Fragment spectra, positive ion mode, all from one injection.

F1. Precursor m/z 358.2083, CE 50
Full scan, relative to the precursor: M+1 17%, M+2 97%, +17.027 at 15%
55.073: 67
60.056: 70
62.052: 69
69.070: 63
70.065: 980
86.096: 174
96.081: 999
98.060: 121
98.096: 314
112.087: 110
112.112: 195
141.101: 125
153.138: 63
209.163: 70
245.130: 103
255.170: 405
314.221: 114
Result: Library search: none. Tentative formulas, best first: C15H28N5O5+ 0.66. The first would be C15H27N5O5 as [M+H]+. Under C15H28N5O5+: peaks explained: 255.170 C13H23N2O3+, 153.138 C9H17N2+, 112.112 C7H14N+, 112.087 C5H10N3+, 98.096 C6H12N+, 98.060 C5H8NO+, 96.081 C6H10N+, 86.096 C5H12N+, 70.065 C4H8N+, 69.070 C5H9+. RT 150 s.

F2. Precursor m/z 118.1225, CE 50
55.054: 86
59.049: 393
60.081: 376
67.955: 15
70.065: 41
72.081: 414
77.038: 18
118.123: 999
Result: Ion C6H16NO+, likely [M]+ of C6H16NO; structure open. Likely class: Organonitrogen compounds. The spectrum may be mixed. RT 150 s.
Candidates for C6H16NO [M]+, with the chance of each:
  2-methylcholine, CC(O)C[N+](C)(C)C: 44%
  3-hydroxypropyl(trimethyl)azanium, C[N+](C)(C)CCCO: 26%
  something else: 30%
Annotated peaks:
  118.123 C6H16NO+ precursor
  72.081 C4H10N+ (C2H6O lost)
  70.065 C4H8N+ (C2H8O lost)
  60.081 C3H10N+ (C3H6O lost)
  59.049 C3H7O+ (C3H9N lost)
  55.054 C4H7+ (C2H9NO lost)

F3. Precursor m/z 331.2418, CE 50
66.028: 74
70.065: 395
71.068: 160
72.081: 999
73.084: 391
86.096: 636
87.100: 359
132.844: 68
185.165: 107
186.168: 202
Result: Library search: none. No confident formula. Low-mass fragments fit 86.096 C5H12N+, 72.081 C4H10N+, 70.065 C4H8N+. Often a marker: 86.096 (leucine or isoleucine immonium), 70.065 (proline immonium); isomers are possible. RT 151 s.

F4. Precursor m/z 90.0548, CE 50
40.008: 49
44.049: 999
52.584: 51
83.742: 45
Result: Composition C3H8NO2+; not identified further. This scan alone may not settle the call. RT 152 s.
Annotated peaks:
  44.049 C2H6N+ (CH2O2 lost)

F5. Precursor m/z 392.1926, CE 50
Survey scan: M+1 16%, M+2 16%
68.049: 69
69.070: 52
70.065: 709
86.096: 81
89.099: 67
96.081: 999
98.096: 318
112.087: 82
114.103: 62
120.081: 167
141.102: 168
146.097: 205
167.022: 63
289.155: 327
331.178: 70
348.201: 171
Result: Tentative composition C18H26N5O5+. RT 152 s.
Annotated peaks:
  289.155 C16H21N2O3+
  146.097 C10H12N+
  141.102 C7H13N2O+
  120.081 C8H10N+
  114.103 C5H12N3+
  112.087 C5H10N3+
  98.096 C6H12N+
  96.081 C6H10N+
  86.096 C5H12N+
  70.065 C4H8N+
  69.070 C5H9+
  68.049 C4H6N+

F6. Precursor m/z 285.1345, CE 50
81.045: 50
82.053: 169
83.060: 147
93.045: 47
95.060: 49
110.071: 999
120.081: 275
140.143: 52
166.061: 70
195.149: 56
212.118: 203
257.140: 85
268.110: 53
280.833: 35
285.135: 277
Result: Likely CYCLO(-HIS-PHE), O=C1NC(Cc2cnc[nH]2)C(=O)NC1Cc1ccccc1 or a close isomer (C15H16N4O2, [M+H]+). Likely class: Carboxylic acids and derivatives. RT 152 s.
Candidates, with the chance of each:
  CYCLO(-HIS-PHE), O=C1NC(Cc2cnc[nH]2)C(=O)NC1Cc1ccccc1 as [M+H]+: 71%
  Phe-his, NC(Cc1ccccc1)C(=O)NC(Cc1cnc[nH]1)C(=O)O as [M+H-H2O]+: 9%
  something else: 20%
Annotated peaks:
  285.135 C15H17N4O2+ precursor
  257.140 C14H17N4O+ (CO lost)
  212.118 C13H14N3+ (C2H3NO2 lost)
  166.061 C7H8N3O2+
  120.081 C8H10N+
  110.071 C5H8N3+
  95.060 C5H7N2+
  93.045 C5H5N2+
  83.060 C4H7N2+
  81.045 C4H5N2+

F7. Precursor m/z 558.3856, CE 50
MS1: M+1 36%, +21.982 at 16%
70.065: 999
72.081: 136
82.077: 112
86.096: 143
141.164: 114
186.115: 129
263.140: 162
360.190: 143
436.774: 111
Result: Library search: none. No confident formula. Low-mass fragments fit 141.164 C10H21+, 86.096 C5H12N+, 72.081 C4H10N+, 70.065 C4H8N+. Often a marker: 70.065 (proline immonium); isomers are possible. RT 154 s.

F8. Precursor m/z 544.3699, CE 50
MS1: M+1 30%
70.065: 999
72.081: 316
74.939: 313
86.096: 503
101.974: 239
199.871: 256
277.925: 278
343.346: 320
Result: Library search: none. No confident formula. Low-mass fragments fit 86.096 C5H12N+, 72.081 C4H10N+, 70.065 C4H8N+. Often a marker: 86.096 (leucine or isoleucine immonium), 70.065 (proline immonium); isomers are possible. RT 154 s.

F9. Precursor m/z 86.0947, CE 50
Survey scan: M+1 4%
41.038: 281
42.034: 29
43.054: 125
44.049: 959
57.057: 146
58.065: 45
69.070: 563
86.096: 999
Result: Ion C5H12N+, likely [M+H]+ of C5H11N; structure open. RT 156 s.
Candidates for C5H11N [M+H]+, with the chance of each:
  Piperidine, C1CCNCC1: 11%
  something else: 89%
Annotated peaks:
  86.096 C5H12N+ precursor
  69.070 C5H9+ (NH3 lost)
  58.065 C3H8N+ (C2H4 lost)
  44.049 C2H6N+ (C3H6 lost)
  43.054 C3H7+ (C2H5N lost)
  41.038 C3H5+ (C2H7N lost)

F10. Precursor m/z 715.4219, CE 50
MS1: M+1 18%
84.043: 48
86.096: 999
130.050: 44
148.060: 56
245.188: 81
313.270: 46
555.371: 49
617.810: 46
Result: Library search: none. No confident formula. Low-mass fragments fit 148.060 C5H10NO4+, 86.096 C5H12N+. Often a marker: 86.096 (leucine or isoleucine immonium); isomers are possible. RT 158 s.

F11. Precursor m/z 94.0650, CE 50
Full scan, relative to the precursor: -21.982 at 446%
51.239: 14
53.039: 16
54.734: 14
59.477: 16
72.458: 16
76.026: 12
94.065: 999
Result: Composition C6H8N+; not identified further. This scan alone may not settle the call. RT 158 s.

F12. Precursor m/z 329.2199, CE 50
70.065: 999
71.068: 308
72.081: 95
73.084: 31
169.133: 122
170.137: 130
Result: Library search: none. No confident formula. Low-mass fragments fit 169.133 C9H17N2O+, 72.081 C4H10N+, 70.065 C4H8N+. Often a marker: 70.065 (proline immonium); isomers are possible. The spectrum may be mixed. RT 160 s.

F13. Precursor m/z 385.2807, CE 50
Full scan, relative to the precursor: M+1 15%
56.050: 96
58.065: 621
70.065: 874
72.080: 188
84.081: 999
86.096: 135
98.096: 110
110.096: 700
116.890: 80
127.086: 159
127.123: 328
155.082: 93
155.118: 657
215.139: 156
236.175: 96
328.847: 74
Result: Tentative composition C19H37N4O4+. RT 161 s.
Annotated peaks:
  236.175 C13H22N3O+
  215.139 C10H19N2O3+
  155.118 C8H15N2O+
  155.082 C7H11N2O2+
  127.123 C7H15N2+
  127.086 C6H11N2O+
  110.096 C7H12N+
  98.096 C6H12N+
  86.096 C5H12N+
  84.081 C5H10N+
  72.080 C4H10N+
  70.065 C4H8N+
  58.065 C3H8N+
  56.050 C3H6N+

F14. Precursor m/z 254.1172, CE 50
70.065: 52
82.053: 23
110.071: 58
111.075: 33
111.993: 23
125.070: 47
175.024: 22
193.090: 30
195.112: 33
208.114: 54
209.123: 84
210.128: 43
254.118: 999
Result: Tentative composition C16H16NO2+. The call may need more than this one scan. RT 162 s.

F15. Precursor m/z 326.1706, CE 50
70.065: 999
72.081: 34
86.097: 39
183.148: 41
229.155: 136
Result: Ion C15H24N3O5+, likely [M+H]+ of C15H23N3O5; structure open. The spectrum may be mixed. RT 163 s.
Candidates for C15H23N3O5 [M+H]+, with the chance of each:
  CC(C)C(NC(=O)C1CCCN1C(=O)C1CCC(=O)N1)C(=O)O (in silico): 10%
  something else: 90%
Annotated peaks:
  229.155 C11H21N2O3+ (C4H3NO2 lost)
  183.148 C10H19N2O+
  70.065 C4H8N+

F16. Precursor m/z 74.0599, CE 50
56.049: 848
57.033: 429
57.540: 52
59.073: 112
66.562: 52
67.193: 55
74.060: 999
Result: Ion C3H8NO+, likely [M+H]+ of C3H7NO; structure open. RT 164 s.
Candidates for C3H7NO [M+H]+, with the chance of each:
  2-aminoprop-2-en-1-ol, C=C(N)CO: 28%
  Propanamide, CCC(N)=O: 12%
  Aminoacetone, CC(=O)CN: 9%
  N-Methylacetamide, CNC(C)=O: 9%
  something else: 42%
Annotated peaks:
  74.060 C3H8NO+ precursor
  57.033 C3H5O+ (NH3 lost)
  56.049 C3H6N+ (H2O lost)

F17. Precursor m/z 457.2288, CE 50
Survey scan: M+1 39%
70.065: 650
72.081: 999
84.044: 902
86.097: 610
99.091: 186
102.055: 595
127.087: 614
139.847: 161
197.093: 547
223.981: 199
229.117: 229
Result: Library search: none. No confident formula. Low-mass fragments fit 127.087 C6H11N2O+, 102.055 C4H8NO2+, 99.091 C5H11N2+, 86.097 C5H12N+, 84.044 C4H6NO+, 72.081 C4H10N+, 70.065 C4H8N+. Often a marker: 86.097 (leucine or isoleucine immonium), 84.044 (glutamate or glutamine fragment), 70.065 (proline immonium); isomers are possible. RT 165 s.

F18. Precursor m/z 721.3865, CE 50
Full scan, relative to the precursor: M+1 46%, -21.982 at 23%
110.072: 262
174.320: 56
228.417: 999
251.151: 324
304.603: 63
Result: Tentative composition C36H54N6NaO8+. Another ion of the same compound would help confirm this. Much of the strong signal is not assigned to this ion. RT 166 s.

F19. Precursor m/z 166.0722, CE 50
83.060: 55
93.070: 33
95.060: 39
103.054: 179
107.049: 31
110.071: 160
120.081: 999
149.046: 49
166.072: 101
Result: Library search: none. No confident formula. Low-mass fragments fit 120.081 C8H10N+, 110.071 C5H8N3+, 83.060 C4H7N2+. Often a marker: 120.081 (phenylalanine immonium), 110.071 (histidine immonium); isomers are possible. The spectrum may be mixed. RT 168 s.

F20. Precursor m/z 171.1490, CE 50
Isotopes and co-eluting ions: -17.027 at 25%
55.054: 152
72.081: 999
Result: Composition C9H19N2O+; not identified further. Likely class: Carboxylic acids and derivatives. RT 168 s.
Candidates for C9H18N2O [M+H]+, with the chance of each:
  CC(C)C(N)C(=O)N1CCCC1: 10%
  something else: 90%
Annotated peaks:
  72.081 C4H10N+ (C5H9NO lost)
  55.054 C4H7+

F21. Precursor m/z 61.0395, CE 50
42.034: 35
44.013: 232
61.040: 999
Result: Likely Urea, NC(N)=O (CH4N2O, [M+H]+). Likely class: Organic carbonic acids and derivatives. RT 169 s.
Candidates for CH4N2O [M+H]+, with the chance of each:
  Urea, NC(N)=O: 79%
  something else: 21%
Annotated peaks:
  61.040 CH5N2O+ precursor
  44.013 CH2NO+ (NH3 lost)

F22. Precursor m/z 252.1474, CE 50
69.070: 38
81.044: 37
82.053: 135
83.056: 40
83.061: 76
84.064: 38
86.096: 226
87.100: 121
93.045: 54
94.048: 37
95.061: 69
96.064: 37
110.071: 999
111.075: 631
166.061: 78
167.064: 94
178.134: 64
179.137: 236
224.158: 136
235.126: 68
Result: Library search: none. No confident formula. Low-mass fragments fit 110.071 C5H8N3+, 95.061 C5H7N2+, 93.045 C5H5N2+, 86.096 C5H12N+. Often a marker: 110.071 (histidine immonium), 86.096 (leucine or isoleucine immonium); isomers are possible. The spectrum may be mixed. RT 170 s.

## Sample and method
Source: Escherichia coli
Acquired on: Thermo Orbitrap Exploris 240
Material: culture supernatant
Strain: clinical isolate
Time: 2 h
Treatment: untreated growth control
Run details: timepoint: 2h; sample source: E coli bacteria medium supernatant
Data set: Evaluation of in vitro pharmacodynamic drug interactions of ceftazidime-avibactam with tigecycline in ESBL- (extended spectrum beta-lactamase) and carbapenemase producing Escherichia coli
